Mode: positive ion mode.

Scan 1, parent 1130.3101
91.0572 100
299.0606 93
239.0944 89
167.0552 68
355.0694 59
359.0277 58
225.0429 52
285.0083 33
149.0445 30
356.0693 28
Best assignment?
Likely siloxane background ion. RT = 12.4 min

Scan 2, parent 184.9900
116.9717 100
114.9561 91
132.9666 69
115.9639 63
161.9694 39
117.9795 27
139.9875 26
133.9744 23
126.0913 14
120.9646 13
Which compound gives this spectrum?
Likely inorganic or metal-containing ion. RT = 12.5 min

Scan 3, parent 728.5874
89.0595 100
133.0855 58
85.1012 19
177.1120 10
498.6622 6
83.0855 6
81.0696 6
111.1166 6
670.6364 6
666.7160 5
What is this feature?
[M+NH4]+ of C38H78O11; a weak lead is CCCCCCCCCCCCCCCCCCOCCOCCOCCOCCOCCOCCOCCOCCOCCOCCO or something close to it. Class: Organooxygen compounds. RT = 12.5 min.
Fragment ions: m/z 81.0696 C6H9+; m/z 83.0855 C6H11+; m/z 85.1012 C6H13+; m/z 111.1166 C8H15+
Structure candidates for C38H78O11 [M+NH4]+, most likely first: CCCCCCCCCCCCCCCCCCOCCOCCOCCOCCOCCOCCOCCOCCOCCOCCO 0.50; other 0.50

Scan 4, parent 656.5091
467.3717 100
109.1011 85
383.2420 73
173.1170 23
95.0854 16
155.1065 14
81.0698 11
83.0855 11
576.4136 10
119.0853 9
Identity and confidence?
Tentative composition C37H70NO8+. RT = 12.5 min.
Fragment ions: m/z 81.0698 C6H9+; m/z 83.0855 C6H11+; m/z 95.0854 C7H11+; m/z 109.1011 C8H13+; m/z 119.0853 C9H11+; m/z 155.1065 C9H15O2+; m/z 173.1170 C9H17O3+; m/z 383.2420 C21H35O6+; m/z 467.3717 C28H51O5+

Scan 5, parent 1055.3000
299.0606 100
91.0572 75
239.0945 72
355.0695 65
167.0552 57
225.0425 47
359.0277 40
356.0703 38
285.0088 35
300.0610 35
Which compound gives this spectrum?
Likely siloxane background ion. RT = 12.9 min

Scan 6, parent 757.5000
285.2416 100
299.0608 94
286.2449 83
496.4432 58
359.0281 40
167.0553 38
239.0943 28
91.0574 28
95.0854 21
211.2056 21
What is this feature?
Likely siloxane background ion. This scan alone may not settle the call. RT = 12.8 min

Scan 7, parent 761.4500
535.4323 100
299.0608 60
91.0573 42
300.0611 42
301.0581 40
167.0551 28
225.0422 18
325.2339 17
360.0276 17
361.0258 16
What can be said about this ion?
Not annotated. RT = 12.9 min

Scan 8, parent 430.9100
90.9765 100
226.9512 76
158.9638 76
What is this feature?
Likely inorganic or metal-containing ion. RT = 12.9 min

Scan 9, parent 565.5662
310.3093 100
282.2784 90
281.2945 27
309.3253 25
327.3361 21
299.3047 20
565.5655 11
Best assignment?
[M+H]+ of C36H72N2O2; probably N-[2-(hexadecanoylamino)ethyl]octadecanamide, CCCCCCCCCCCCCCCCCC(=O)NCCNC(=O)CCCCCCCCCCCCCCC or a near isomer. Class: Fatty Acyls. RT = 12.5 min.
Fragment ions: m/z 281.2945 C18H37N2+; m/z 282.2784 C18H36NO+; m/z 299.3047 C18H39N2O+; m/z 309.3253 C20H41N2+; m/z 310.3093 C20H40NO+; m/z 327.3361 C20H43N2O+; m/z 565.5655 C36H73N2O2+ precursor
Structure candidates for C36H72N2O2 [M+H]+, most likely first: N-[2-(hexadecanoylamino)ethyl]octadecanamide, CCCCCCCCCCCCCCCCCC(=O)NCCNC(=O)CCCCCCCCCCCCCCC 0.73; other 0.27

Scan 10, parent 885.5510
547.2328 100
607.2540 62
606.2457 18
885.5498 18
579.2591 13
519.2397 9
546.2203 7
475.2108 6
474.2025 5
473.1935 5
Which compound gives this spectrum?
[M+H]+ of C55H72N4O6; a weak lead is Pheophytin-b, C=Cc1c(C)c2cc3nc(c4c5[nH]c(cc6nc(cc1[nH]2)C(C=O)=C6CC)c(C)c5C(=O)C4C(=O)OC)C(CCC(=O)OCC=C(C)CCCC(C)CCCC(C)CCCC(C)C)C3C or something close to it. Class: Tetrapyrroles and derivatives. RT = 12.5 min.
Fragment ions: m/z 474.2025 C27H28N3O5+; m/z 547.2328 C33H31N4O4+; m/z 579.2591 C34H35N4O5+; m/z 606.2457 C35H34N4O6+•; m/z 607.2540 C35H35N4O6+; m/z 885.5498 C55H73N4O6+ precursor
Structure candidates for C55H72N4O6 [M+H]+, most likely first: Pheophytin-b, C=Cc1c(C)c2cc3nc(c4c5[nH]c(cc6nc(cc1[nH]2)C(C=O)=C6CC)c(C)c5C(=O)C4C(=O)OC)C(CCC(=O)OCC=C(C)CCCC(C)CCCC(C)CCCC(C)C)C3C 0.66; other 0.34

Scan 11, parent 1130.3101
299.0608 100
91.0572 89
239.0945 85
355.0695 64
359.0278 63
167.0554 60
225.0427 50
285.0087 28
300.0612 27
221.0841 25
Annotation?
Likely siloxane background ion. RT = 12.8 min

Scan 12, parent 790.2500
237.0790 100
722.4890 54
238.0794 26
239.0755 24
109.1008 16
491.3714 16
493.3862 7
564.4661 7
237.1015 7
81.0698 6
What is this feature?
Likely siloxane background ion. This scan alone may not settle the call. RT = 12.6 min

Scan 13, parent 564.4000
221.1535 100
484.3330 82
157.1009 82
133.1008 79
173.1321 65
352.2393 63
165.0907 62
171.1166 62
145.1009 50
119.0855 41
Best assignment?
By mass alone: 173.1321 C13H17+, 171.1166 C13H15+, 165.0907 C10H13O2+, 157.1009 C12H13+, 119.0855 C9H11+. RT = 12.6 min

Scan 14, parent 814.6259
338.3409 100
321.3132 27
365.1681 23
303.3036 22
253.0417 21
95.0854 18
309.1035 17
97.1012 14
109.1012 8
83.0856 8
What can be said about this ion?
By mass alone: 109.1012 C8H13+, 97.1012 C7H13+, 95.0854 C7H11+, 83.0856 C6H11+. RT = 12.4 min

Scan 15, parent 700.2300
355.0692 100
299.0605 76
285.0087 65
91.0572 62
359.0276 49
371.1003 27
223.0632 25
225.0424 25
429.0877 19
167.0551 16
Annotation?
Likely siloxane background ion. RT = 12.7 min

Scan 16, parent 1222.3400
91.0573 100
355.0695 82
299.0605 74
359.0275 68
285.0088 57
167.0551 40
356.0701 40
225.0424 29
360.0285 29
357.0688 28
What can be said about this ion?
Likely siloxane background ion. RT = 12.8 min

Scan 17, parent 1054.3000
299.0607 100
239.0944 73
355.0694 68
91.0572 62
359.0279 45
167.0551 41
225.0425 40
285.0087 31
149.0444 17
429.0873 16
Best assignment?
Likely siloxane background ion. RT = 12.5 min

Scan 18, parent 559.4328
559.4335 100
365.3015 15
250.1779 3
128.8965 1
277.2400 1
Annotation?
Tentative composition C33H60NaO5+. RT = 12.6 min.
Fragment ions: m/z 365.3015 C21H42NaO3+; m/z 559.4335 C33H60NaO5+ precursor

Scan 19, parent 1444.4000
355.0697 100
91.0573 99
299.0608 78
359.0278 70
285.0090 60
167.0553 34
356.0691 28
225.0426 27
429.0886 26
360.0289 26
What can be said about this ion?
Likely siloxane background ion. RT = 12.8 min

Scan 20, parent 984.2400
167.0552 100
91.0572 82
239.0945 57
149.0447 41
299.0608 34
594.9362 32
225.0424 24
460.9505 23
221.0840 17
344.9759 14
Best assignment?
Likely siloxane background ion. RT = 12.9 min

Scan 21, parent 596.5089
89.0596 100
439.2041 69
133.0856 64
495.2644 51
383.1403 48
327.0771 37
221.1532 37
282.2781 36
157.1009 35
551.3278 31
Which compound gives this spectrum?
Ion formula C32H70NO8+; adduct and structure open. This scan alone may not settle the call. RT = 12.5 min.
Fragment ions: m/z 157.1009 C12H13+; m/z 221.1532 C14H21O2+; m/z 282.2781 C18H36NO+

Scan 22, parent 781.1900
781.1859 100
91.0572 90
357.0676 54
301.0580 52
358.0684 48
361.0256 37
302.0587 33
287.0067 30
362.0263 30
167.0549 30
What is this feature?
Unknown. RT = 12.6 min

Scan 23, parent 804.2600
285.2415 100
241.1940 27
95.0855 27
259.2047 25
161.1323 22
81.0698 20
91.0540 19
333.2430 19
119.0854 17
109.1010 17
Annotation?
By mass alone: 161.1323 C12H17+, 119.0854 C9H11+, 109.1010 C8H13+, 95.0855 C7H11+, 91.0540 C7H7+, 81.0698 C6H9+. RT = 12.6 min

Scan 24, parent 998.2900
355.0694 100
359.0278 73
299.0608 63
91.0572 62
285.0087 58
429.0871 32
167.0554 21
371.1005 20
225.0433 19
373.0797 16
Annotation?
Likely siloxane background ion. RT = 12.7 min

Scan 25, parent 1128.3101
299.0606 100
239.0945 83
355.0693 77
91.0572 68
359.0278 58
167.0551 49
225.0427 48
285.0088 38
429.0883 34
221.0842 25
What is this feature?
Likely siloxane background ion. RT = 12.9 min

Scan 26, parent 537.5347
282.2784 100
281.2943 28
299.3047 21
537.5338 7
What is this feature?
[M+H]+ of C34H68N2O2; probably N-[2-(hexadecanoylamino)ethyl]hexadecanamide, CCCCCCCCCCCCCCCC(=O)NCCNC(=O)CCCCCCCCCCCCCCC or a near isomer. Class: Fatty Acyls. RT = 12.9 min.
Fragment ions: m/z 281.2943 C18H37N2+; m/z 282.2784 C18H36NO+; m/z 299.3047 C18H39N2O+; m/z 537.5338 C34H69N2O2+ precursor
Structure candidates for C34H68N2O2 [M+H]+, most likely first: N-[2-(hexadecanoylamino)ethyl]hexadecanamide, CCCCCCCCCCCCCCCC(=O)NCCNC(=O)CCCCCCCCCCCCCCC 0.73; 2-hexyl-N-[2-(2-hexyldecanoylamino)ethyl]decanamide, CCCCCCCCC(CCCCCC)C(=O)NCCNC(=O)C(CCCCCC)CCCCCCCC 0.04; other 0.23

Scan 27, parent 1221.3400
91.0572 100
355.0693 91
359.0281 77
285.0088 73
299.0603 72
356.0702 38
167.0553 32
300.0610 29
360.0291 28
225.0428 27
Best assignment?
Likely siloxane background ion. RT = 12.6 min

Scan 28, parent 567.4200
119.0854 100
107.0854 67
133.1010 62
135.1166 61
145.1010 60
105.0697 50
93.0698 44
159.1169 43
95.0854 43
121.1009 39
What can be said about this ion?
Ion C40H55O2+, likely [M+H]+ of C40H54O2; structure open. Class: Prenol lipids. RT = 12.5 min.
Fragment ions: m/z 93.0698 C7H9+; m/z 95.0854 C7H11+; m/z 105.0697 C8H9+; m/z 107.0854 C8H11+; m/z 119.0854 C9H11+; m/z 135.1166 C10H15+; m/z 159.1169 C12H15+
Structure candidates for C40H54O2 [M+H]+, most likely first: Diatoxanthin, CC(C#CC1=C(C)CC(O)CC1(C)C)=CC=CC(C)=CC=CC=C(C)C=CC=C(C)C=CC1=C(C)CC(O)CC1(C)C 0.11; other 0.89

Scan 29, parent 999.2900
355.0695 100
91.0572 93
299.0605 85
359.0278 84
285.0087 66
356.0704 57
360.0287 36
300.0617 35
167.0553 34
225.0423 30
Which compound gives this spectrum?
Likely siloxane background ion. RT = 12.6 min

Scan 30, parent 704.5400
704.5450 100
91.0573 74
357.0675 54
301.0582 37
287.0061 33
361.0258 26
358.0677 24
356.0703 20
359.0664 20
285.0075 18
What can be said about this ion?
Unknown. RT = 12.6 min
